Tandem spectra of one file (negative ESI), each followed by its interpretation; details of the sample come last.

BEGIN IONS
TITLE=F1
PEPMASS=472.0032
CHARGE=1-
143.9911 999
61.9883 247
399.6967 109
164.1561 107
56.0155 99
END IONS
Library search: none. Candidate ion formulas, none certain: C13H14NO16S- 0.35. Observed at 25.8 min. Collision energy 30.

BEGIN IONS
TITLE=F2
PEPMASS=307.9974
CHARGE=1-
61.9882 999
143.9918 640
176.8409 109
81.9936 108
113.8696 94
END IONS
Probably not a sample metabolite as such: salt cluster ion, C6H9NO9Na3-. Observed at 25.8 min. Collision energy 30.

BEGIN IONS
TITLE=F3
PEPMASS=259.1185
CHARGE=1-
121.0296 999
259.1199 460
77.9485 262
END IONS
Best ion formula, uncertain: C12H19O6-. The spectrum may be mixed. Observed at 25.8 min. Collision energy 30.

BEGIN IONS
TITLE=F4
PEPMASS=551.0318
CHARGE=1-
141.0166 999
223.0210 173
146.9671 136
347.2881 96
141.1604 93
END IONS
Probably not a sample metabolite as such: salt cluster ion, C14H21O14Na6-. This scan alone may not settle the call. Observed at 25.8 min. Collision energy 30.

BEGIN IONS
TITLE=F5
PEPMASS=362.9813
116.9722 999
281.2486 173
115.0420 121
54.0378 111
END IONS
Probably not a sample metabolite as such: salt cluster ion, C8H12O8ClNa4-. This scan alone may not settle the call. Observed at 25.8 min. Collision energy 30.

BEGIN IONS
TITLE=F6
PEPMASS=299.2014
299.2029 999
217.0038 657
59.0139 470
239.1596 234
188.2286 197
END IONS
Best ion formula, uncertain: C20H27O2-. This scan alone may not settle the call. The spectrum may be mixed. Observed at 25.8 min. Collision energy 30.

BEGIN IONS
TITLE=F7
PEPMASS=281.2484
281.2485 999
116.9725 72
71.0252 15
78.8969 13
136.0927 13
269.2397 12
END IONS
Best ion formula, uncertain: C18H33O2-. This scan alone may not settle the call. Observed at 25.9 min. Collision energy 30.

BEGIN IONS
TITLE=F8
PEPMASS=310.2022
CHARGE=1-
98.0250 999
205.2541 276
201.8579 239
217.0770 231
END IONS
Ion C17H28NO4-, likely [M-H]- of C17H29NO4; structure open. This scan alone may not settle the call. Observed at 25.9 min. Collision energy 30.

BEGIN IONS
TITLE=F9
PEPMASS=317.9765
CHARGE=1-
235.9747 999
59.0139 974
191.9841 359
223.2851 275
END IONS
Probably not a sample metabolite as such: salt cluster ion, C6H11NO8PNaK-. This scan alone may not settle the call. Observed at 25.9 min. Collision energy 30.

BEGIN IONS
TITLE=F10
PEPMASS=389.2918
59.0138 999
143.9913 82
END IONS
Best ion formula, uncertain: C21H41O6-. This scan alone may not settle the call. The spectrum may be mixed. Observed at 25.9 min. Collision energy 30.

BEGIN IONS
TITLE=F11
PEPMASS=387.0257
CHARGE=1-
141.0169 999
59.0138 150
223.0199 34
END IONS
Probably not a sample metabolite as such: salt cluster ion, C10H15O10Na4-. Observed at 25.9 min. Collision energy 30.

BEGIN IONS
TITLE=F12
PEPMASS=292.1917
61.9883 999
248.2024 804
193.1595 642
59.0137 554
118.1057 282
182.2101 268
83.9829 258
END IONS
Best ion formula, uncertain: C17H26NO3-. This ion alone may not settle the call. The spectrum may be mixed. Observed at 25.9 min. Collision energy 30.

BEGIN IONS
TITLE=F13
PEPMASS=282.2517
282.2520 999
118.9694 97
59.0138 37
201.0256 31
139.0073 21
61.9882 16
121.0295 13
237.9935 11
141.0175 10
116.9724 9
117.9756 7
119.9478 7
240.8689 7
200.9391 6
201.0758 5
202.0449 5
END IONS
Best ion formula, uncertain: C18H33O2-. The selected precursor is its M+1 isotope peak. Observed at 25.9 min. Collision energy 30.

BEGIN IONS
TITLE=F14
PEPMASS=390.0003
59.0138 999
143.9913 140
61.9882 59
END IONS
Probably not a sample metabolite as such: salt cluster ion, C8H12NO11Na4-. The spectrum may be mixed. Observed at 25.9 min. Collision energy 30.

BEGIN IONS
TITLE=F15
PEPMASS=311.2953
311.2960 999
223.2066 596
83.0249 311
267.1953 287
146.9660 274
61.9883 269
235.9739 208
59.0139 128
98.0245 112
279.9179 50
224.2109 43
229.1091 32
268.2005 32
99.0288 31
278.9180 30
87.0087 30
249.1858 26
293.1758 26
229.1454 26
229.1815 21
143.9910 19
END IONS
Ion formula C20H39O2-; adduct and structure open. This scan alone may not settle the call. The spectrum may be mixed. Observed at 25.9 min. Collision energy 30.

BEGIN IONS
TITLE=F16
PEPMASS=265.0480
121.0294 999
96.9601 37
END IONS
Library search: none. Candidate ion formulas, none certain: C9H14O7P- 0.84. Top candidate: [M-H]- of C9H15O7P. Observed at 25.9 min. Collision energy 30.

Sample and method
Organism or sample type: Caenorhabditis elegans
MS platform: Thermo Orbitrap ID-X Tribrid
Time: day 1 adult
Method: negative mode lipidomics, C18
Medium: NGM plates with OP50, 51 mM NaCl
Genotype: osm-8(dr170) mutant
Material: whole worms (day 1 adults)
This injection: sample source: C.Elegans tissue
Title: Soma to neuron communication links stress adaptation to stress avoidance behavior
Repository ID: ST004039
